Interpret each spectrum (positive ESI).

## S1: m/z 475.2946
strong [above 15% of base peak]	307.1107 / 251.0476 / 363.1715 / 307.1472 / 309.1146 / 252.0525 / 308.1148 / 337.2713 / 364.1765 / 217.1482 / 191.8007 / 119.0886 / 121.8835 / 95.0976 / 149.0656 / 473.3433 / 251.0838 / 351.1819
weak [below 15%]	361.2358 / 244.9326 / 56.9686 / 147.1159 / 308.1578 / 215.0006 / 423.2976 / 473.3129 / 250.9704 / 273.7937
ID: Ion formula probably C28H44O4P+. This scan alone may not settle the call. RT = 8.7 min

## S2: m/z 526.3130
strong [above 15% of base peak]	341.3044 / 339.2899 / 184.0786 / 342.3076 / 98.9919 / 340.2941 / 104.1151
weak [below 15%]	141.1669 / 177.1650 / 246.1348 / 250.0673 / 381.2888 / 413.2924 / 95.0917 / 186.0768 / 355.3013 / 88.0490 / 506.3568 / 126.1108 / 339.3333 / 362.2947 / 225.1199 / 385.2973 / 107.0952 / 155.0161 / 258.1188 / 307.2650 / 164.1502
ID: Ion formula probably C24H49NO9P+. Class: Glycerophospholipids. (p = 0.74). RT = 7.2 min.
Peaks: 381.2888 C22H39NO4+•; 341.3044 C21H41O3+; 339.2899 C21H39O3+; 307.2650 C20H35O2+; 250.0673 C5H17NO8P+; 246.1348 C11H20NO5+; 186.0768 C8H12NO4+

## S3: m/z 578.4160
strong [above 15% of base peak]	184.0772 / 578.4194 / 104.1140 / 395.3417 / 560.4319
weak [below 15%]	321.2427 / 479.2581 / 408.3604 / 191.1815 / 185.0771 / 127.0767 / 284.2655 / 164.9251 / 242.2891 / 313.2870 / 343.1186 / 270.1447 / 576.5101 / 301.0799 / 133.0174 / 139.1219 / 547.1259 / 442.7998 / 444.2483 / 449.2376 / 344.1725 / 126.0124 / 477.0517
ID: Ion formula C30H61NO7P+; adduct and structure open. This scan alone may not settle the call. RT = 8.3 min

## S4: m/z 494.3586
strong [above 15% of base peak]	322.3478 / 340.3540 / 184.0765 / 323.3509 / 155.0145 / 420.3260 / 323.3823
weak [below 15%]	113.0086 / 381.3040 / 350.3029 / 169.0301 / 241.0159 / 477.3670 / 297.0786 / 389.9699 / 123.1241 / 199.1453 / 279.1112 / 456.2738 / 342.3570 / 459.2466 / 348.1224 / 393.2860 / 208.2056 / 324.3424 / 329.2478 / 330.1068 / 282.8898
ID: Ion formula probably C25H53NO6P+. RT = 8.4 min

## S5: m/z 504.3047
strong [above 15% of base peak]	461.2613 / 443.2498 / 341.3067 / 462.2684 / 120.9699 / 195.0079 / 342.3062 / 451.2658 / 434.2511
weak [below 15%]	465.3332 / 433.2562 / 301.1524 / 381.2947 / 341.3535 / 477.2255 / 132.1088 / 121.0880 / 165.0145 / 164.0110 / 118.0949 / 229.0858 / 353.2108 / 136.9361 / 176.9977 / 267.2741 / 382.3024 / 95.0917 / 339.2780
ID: Probably LPE 18:0, C23H48NO7P, as [M+Na]+. (p = 0.75). RT = 7.4 min.
Peaks: 461.2613 C21H43NaO7P+ (C2H5N lost); 341.3067 C21H41O3+; 301.1524 C13H27NaO4P+

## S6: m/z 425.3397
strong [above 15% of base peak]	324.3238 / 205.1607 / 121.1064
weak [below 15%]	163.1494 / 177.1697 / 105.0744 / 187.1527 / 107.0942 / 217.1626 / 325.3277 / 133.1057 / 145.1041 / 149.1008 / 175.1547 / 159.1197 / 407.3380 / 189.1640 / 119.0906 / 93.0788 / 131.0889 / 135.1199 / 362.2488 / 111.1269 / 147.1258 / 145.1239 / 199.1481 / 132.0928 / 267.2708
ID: Ion formula probably C29H45O2+. The call may need more than this one scan. Much of the strong signal is not assigned to this ion. RT = 7.4 min

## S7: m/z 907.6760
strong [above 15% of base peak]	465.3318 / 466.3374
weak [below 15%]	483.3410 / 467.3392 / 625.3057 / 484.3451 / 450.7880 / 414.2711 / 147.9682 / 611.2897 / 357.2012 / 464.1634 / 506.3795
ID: Ion formula probably C58H92NaO6+. This scan alone may not settle the call. (p = 0.81). RT = 8.1 min.
Peaks: 465.3318 C29H46NaO3+

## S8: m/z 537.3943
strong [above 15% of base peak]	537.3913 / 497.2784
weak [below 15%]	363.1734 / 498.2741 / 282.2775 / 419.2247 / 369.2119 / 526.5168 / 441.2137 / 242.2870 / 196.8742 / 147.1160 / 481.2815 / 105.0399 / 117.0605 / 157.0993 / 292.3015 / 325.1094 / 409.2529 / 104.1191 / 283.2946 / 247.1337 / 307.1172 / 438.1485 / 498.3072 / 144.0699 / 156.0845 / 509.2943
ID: Small ions: 147.1160 C11H15+, 104.1191 C4H14N3+. RT = 8.7 min

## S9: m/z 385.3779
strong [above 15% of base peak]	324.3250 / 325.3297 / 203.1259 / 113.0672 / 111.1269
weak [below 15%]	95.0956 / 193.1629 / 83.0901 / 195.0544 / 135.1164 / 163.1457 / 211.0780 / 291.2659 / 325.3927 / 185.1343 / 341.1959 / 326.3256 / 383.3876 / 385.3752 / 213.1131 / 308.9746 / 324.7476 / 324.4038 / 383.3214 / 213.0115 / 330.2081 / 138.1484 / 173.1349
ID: Ion formula probably C23H49N2O2+. This scan alone may not settle the call. RT = 7.8 min

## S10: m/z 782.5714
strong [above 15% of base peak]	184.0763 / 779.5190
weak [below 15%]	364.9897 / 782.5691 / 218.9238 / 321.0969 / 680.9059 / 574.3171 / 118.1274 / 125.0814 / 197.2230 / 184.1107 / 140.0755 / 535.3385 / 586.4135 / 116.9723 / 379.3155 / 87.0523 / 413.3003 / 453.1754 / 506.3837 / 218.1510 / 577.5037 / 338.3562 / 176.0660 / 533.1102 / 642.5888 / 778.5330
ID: Tentatively the lipid PC 36:4 (C44H80NO8P, [M+H]+). (p = 0.58). RT = 9.6 min.
Peaks: 782.5691 precursor; 535.3385 C27H52O8P+; 506.3837 C30H52NO5+; 413.3003 C20H46O6P+; 184.1107 C6H19NO3P+; 184.0763 C12H10NO+

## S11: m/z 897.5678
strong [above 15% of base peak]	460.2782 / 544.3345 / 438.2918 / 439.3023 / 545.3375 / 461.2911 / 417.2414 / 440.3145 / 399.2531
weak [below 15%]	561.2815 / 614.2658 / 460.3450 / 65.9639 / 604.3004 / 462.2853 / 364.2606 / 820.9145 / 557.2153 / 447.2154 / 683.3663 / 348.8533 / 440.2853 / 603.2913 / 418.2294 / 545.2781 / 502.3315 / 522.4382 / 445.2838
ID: Ion formula probably C42H88N2NaO12P2+. Another ion of the same compound would help confirm this. (p = 0.76). RT = 7.0 min.
Peaks: 683.3663 C30H62NaO11P2+

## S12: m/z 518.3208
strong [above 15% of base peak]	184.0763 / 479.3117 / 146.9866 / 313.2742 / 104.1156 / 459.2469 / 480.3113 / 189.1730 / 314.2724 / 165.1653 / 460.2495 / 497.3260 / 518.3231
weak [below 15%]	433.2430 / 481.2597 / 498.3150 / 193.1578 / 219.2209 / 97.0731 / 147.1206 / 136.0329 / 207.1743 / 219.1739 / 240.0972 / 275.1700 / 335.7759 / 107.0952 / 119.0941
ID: Ion formula probably C24H50NNaO7P+. Class: Glycerophospholipids. (p = 0.68). RT = 6.7 min.
Peaks: 518.3231 precursor; 480.3113 C23H47NO7P+ (CH3Na lost); 459.2469 C21H41NaO7P+ (C3H9N lost); 313.2742 C19H37O3+; 219.1739 C15H23O+; 207.1743 C14H23O+; 193.1578 C13H21O+; 184.0763 C12H10NO+

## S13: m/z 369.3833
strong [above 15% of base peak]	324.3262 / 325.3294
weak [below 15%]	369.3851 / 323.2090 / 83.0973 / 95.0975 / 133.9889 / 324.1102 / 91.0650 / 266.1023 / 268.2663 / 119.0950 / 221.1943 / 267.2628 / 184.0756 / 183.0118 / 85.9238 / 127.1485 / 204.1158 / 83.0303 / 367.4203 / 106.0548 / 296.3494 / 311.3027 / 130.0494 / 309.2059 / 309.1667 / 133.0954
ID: C23H49N2O+; most likely C23H48N2O as [M+H]+. No structure assigned. (p = 0.87). RT = 7.9 min.
Ranked candidates for C23H48N2O [M+H]+: Stearamidopropyl dimethylamine, CCCCCCCCCCCCCCCCCC(=O)NCCCN(C)C: 0.32; N-[3-(dimethylamino)propyl]-16-methylheptadecanamide, CC(C)CCCCCCCCCCCCCCC(=O)NCCCN(C)C: 0.14; N-[1-(dimethylamino)propan-2-yl]octadecanamide, CCCCCCCCCCCCCCCCCC(=O)NC(C)CN(C)C: 0.04; not listed: 0.50
Peaks: 369.3851 precursor; 324.3262 C21H42NO+ (C2H7N lost); 127.1485 C9H19+

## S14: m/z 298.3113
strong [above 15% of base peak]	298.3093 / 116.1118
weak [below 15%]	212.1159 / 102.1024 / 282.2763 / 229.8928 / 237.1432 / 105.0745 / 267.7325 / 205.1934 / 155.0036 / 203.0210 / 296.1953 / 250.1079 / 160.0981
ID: Ion formula probably C19H40NO+. This scan alone may not settle the call. RT = 9.4 min

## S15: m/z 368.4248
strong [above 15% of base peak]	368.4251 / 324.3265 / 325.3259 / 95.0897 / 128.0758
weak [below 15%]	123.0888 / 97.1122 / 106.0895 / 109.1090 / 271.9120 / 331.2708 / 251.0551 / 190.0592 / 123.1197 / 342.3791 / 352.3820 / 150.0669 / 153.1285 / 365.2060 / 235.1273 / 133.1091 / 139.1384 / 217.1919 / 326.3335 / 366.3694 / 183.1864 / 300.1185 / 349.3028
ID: Ion formula probably C25H54N+. Much of the strong signal is not assigned to this ion. RT = 9.2 min

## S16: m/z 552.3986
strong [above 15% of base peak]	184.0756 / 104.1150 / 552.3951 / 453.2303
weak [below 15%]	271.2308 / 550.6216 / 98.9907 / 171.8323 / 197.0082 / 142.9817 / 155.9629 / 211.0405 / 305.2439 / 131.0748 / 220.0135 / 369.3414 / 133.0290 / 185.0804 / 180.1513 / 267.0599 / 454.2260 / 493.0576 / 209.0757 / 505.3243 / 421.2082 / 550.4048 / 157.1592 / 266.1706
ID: Ion formula probably C28H59NO7P+. This scan alone may not settle the call. RT = 8.2 min

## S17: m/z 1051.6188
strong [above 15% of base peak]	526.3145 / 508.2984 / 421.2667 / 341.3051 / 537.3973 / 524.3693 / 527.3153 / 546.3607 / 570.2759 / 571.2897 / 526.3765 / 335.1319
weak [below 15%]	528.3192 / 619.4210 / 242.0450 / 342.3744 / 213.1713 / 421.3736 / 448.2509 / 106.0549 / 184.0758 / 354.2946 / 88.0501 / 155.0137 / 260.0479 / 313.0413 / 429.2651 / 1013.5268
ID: Ion formula probably C48H97N2O18P2+. Another ion of the same compound would help confirm this. RT = 7.4 min

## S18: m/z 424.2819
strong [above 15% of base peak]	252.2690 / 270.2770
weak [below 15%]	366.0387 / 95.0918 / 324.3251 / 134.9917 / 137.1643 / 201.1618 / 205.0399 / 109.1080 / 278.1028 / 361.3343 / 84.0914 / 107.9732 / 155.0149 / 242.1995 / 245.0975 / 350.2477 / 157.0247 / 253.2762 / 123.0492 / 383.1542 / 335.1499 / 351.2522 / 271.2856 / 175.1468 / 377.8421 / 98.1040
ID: Ion formula probably C20H43NO6P+. RT = 6.7 min

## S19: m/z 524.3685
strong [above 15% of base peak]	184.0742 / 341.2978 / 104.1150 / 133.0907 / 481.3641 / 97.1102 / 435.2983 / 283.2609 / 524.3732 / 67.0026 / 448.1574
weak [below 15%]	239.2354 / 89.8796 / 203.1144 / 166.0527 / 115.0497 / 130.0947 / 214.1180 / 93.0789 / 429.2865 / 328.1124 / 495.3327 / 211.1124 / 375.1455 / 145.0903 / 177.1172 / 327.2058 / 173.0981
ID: Ion formula probably C26H55NO7P+. RT = 7.9 min

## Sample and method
Sample origin: Mus musculus
Instrument: maXis
Health: healthy
Method: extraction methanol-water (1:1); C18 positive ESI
Extract: methanol-water (1:1)
Genotype: specific pathogen free
Sex: female
Dataset: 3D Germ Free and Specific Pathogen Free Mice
